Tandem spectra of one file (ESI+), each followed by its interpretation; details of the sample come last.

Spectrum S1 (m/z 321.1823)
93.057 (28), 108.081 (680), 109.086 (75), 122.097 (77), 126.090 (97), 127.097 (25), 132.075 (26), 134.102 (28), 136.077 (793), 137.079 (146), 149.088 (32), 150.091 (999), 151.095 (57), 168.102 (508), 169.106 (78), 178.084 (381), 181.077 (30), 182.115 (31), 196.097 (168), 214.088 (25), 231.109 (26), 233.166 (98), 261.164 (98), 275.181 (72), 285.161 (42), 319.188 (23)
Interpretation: C17H25N2O4+; most likely C17H24N2O4 as [M+H]+. No structure assigned. (p = 0.88). Observed at 188 s.
Assigned peaks: 108.081: C7H10N+ | 122.097: C8H12N+ | 126.090: C7H12NO+ | 136.077: C8H10NO+ | 150.091: C9H12NO+ | 168.102: C9H14NO2+ | 196.097: C10H14NO3+ | 233.166: C14H21N2O+ (C3H4O3 lost) | 285.161: C17H21N2O2+ (2 H2O lost)

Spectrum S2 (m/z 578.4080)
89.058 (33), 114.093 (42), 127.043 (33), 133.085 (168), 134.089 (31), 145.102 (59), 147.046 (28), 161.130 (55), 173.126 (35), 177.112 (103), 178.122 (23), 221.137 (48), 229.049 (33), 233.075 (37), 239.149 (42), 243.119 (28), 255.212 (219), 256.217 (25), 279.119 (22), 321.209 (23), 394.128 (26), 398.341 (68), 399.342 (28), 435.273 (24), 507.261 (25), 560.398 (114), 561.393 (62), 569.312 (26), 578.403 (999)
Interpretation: Best ion formula, uncertain: C33H56NO7+. (p = 0.80). Observed at 191 s.
Ranked candidates: CC1CCC2(NC1)OC1CC3C4CCC5CC(OC6OC(CO)C(O)C(O)C6O)CCC5(C)C4CCC3(C)C1C2C as [M+H]+, p=0.21 | Capsicastrine, CC1CCC(C(C)C2C(O)CC3C4CC=C5CC(OC6OC(CO)C(O)C(O)C6O)CCC5(C)C4CCC32C)NC1 as [M+H]+, p=0.12 | Jurubin, CC(CCC1(O)OC2CC3C4CCC5CC(N)CCC5(C)C4CCC3(C)C2C1C)COC1OC(CO)C(O)C(O)C1O as [M+H-H2O]+, p=0.10 | CC1CCC2C(C)C3CCC4C(CC5C4CC(O)C4CC(OC6OC(CO)C(O)C(O)C6O)CCC45C)C3CN2C1 as [M+H]+, p=0.10 | none of these, p=0.47
Assigned peaks: 127.043: C9H5N+• | 145.102: C11H13+ | 178.122: C11H16NO+ | 229.049: C13H9O4+ | 239.149: C10H23O6+ | 255.212: C19H27+ | 279.119: C22H15+ | 398.341: C27H44NO+ | 435.273: C25H39O6+ | 560.398: C33H54NO6+ (H2O lost) | 578.403: precursor

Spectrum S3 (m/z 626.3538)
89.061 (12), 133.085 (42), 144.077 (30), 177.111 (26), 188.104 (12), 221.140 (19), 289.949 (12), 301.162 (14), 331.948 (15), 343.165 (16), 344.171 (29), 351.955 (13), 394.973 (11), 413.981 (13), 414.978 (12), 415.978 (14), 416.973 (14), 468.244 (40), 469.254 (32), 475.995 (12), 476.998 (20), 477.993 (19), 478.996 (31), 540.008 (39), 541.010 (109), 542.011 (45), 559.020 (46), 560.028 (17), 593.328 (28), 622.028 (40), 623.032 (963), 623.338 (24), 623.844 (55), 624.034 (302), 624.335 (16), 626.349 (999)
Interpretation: Best ion formula, uncertain: C32H52NO11+. This scan alone may not settle the call. Observed at 197 s.

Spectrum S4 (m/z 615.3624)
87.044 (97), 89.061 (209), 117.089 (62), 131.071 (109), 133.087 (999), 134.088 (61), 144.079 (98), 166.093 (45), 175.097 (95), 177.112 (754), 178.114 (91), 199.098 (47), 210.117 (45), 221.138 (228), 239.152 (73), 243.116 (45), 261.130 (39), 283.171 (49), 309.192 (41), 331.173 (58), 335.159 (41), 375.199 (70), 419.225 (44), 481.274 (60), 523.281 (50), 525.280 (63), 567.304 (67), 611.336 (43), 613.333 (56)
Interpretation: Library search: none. Formula: undetermined. Low-mass fragments fit 133.087 C6H13O3+, 87.044 C4H7O2+. Commonly read as 133.087 (polyethylene glycol unit), though other structures fit. Observed at 198 s.

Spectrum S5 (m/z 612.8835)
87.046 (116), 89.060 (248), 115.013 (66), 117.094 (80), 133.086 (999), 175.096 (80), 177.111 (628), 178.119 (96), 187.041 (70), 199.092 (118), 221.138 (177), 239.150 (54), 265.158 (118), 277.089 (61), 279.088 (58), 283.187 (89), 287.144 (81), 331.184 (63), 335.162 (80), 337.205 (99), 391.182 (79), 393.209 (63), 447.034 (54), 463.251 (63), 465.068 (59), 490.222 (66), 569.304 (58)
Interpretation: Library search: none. Formula: undetermined. Low-mass fragments fit 133.086 C6H13O3+, 89.060 C4H9O2+. Commonly read as 133.086 (polyethylene glycol unit), 89.060 (polyethylene glycol unit), though other structures fit. Observed at 199 s.

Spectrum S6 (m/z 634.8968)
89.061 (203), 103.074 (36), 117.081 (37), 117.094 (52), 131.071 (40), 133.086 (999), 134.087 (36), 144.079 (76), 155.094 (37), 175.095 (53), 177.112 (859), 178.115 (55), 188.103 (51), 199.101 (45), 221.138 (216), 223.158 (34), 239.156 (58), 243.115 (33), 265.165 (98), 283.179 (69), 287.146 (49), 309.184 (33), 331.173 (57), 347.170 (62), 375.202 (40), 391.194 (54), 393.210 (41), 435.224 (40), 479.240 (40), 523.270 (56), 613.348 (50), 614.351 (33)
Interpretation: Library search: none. Formula: undetermined. Low-mass fragments fit 133.086 C6H13O3+, 89.061 C4H9O2+. Commonly read as 133.086 (polyethylene glycol unit), 89.061 (polyethylene glycol unit), though other structures fit. Observed at 201 s.

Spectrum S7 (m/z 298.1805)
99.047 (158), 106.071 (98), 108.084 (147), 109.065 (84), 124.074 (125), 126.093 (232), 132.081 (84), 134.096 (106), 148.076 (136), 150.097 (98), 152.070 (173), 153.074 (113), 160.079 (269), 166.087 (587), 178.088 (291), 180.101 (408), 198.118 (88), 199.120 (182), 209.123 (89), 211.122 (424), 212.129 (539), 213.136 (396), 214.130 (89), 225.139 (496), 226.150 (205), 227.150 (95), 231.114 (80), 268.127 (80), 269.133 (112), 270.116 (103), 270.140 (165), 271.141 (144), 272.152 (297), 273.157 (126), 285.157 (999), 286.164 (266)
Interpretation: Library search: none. Formula: undetermined. Low-mass fragments fit 132.081 C9H10N+. Observed at 203 s.

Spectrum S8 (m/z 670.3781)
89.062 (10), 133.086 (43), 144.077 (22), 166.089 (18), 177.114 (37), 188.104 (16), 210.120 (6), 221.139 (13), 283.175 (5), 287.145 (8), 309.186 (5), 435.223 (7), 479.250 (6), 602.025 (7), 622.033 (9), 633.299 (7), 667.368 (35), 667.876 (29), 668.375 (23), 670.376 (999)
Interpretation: Best ion formula, uncertain: C32H57NNaO12+. This ion alone may not settle the call. Observed at 203 s.

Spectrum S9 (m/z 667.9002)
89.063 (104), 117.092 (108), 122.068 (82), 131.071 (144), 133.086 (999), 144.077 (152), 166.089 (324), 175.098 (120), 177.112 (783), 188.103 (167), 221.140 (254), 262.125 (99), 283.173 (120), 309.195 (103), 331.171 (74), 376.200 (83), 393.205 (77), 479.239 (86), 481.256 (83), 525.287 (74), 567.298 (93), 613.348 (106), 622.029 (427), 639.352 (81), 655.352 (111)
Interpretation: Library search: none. Formula: undetermined. Low-mass fragments fit 131.071 C6H11O3+, 117.092 C6H13O2+. Observed at 205 s.

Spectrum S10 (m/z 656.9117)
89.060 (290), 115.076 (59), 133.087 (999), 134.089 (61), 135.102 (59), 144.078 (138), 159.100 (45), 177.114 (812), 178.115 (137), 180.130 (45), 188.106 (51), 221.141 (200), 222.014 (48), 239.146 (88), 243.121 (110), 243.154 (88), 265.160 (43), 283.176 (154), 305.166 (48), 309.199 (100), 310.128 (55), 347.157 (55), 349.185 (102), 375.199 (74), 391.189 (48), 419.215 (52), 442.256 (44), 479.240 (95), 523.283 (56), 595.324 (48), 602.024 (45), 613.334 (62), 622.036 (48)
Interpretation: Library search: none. Formula: undetermined. Low-mass fragments fit 135.102 C6H15O3+, 133.087 C6H13O3+, 115.076 C6H11O2+, 89.060 C4H9O2+. Commonly read as 133.087 (polyethylene glycol unit), 89.060 (polyethylene glycol unit), though other structures fit. Observed at 205 s.

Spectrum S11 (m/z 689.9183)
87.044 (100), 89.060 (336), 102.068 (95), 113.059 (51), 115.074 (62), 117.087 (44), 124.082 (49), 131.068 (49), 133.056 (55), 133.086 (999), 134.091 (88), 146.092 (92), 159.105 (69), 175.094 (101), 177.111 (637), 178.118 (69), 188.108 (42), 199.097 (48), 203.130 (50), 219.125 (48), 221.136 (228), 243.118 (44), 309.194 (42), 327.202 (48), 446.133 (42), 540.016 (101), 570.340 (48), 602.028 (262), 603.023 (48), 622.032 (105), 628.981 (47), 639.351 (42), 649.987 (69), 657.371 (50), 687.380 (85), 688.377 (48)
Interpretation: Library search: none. Formula: undetermined. Low-mass fragments fit 146.092 C5H12N3O2+, 89.060 C4H9O2+, 87.044 C4H7O2+. Commonly read as 89.060 (polyethylene glycol unit), though other structures fit. Observed at 209 s.

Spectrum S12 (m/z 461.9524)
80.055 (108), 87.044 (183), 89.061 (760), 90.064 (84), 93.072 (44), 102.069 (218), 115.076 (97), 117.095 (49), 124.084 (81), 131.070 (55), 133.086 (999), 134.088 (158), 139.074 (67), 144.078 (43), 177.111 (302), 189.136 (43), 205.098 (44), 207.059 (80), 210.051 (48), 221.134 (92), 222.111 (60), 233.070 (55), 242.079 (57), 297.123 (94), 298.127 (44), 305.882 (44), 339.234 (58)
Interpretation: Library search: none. Formula: undetermined. Low-mass fragments fit 133.086 C6H13O3+, 115.076 C6H11O2+, 89.061 C4H9O2+, 87.044 C4H7O2+. Commonly read as 133.086 (polyethylene glycol unit), 89.061 (polyethylene glycol unit), though other structures fit. Observed at 210 s.

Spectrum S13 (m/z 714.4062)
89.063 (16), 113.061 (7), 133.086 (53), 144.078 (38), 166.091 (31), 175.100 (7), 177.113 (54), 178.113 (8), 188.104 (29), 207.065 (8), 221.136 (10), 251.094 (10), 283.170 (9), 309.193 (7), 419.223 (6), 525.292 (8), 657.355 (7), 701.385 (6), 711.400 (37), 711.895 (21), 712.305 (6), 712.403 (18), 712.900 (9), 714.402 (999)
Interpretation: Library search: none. Formula: undetermined. Low-mass fragments fit 133.086 C6H13O3+, 113.061 C6H9O2+. Commonly read as 133.086 (polyethylene glycol unit), though other structures fit. Observed at 210 s.

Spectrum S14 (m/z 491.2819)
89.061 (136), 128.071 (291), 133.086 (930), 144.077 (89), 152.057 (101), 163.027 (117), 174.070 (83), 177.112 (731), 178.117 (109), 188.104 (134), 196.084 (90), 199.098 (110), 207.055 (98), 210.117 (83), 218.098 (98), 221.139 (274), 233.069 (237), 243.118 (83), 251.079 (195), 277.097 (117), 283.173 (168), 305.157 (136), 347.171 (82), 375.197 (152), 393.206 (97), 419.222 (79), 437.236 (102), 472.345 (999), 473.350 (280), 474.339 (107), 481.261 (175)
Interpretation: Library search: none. Formula: undetermined. Low-mass fragments fit 128.071 C6H10NO2+, 89.061 C4H9O2+. Observed at 211 s.

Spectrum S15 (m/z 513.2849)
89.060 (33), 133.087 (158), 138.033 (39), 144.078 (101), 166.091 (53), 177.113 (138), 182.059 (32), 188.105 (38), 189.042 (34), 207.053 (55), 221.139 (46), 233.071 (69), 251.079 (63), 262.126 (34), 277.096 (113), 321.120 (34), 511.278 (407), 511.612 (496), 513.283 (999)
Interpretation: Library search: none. Formula: undetermined. Low-mass fragments fit 133.087 C6H13O3+, 89.060 C4H9O2+. Commonly read as 133.087 (polyethylene glycol unit), though other structures fit. Observed at 214 s.

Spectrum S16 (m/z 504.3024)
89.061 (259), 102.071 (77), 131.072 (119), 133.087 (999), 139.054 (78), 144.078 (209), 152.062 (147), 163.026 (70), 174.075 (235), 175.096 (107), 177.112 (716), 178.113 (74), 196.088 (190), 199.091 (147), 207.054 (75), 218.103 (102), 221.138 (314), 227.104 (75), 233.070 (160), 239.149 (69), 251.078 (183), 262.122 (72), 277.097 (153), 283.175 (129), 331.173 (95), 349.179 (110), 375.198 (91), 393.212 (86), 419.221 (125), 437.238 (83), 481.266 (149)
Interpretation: C21H46NO12+; most likely C21H42O12 as [M+NH4]+. No structure assigned. This scan alone may not settle the call. (p = 0.74). Observed at 215 s.
Ranked candidates for C21H42O12 [M+NH4]+: COC(=O)COCCOCCOCCOCCOCCOCCOCCOCCOCCO, p=0.23 | O=C(O)CCOCCOCCOCCOCCOCCOCCOCCOCCOCCO, p=0.19 | none of these, p=0.58
Assigned peaks: 133.087: C6H13O3+ | 139.054: C11H7+ | 152.062: C12H8+• | 175.096: C8H15O4+ | 177.112: C8H17O4+ | 196.088: C14H12O+• | 218.103: C9H16NO5+ | 221.138: C10H21O5+ | 239.149: C10H23O6+ | 251.078: C12H13NO5+• | 262.122: C18H16NO+ | 283.175: C12H27O7+ | 393.212: C18H33O9+ | 437.238: C20H37O10+ (CH9NO2 lost)

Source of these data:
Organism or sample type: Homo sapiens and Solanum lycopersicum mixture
Instrument: maXis
Study design: Benchmark dataset of defined mixtures of four extracts (NIST human serum, two human fecal samples, tomato seedling) at different ratios, run in triplicate. Three chromatographic conditions were run on a qTOF to test ordination methods.
Extract: 70/30 methanol/water, SPE Oasis HLB
Serum percent: 50
Material: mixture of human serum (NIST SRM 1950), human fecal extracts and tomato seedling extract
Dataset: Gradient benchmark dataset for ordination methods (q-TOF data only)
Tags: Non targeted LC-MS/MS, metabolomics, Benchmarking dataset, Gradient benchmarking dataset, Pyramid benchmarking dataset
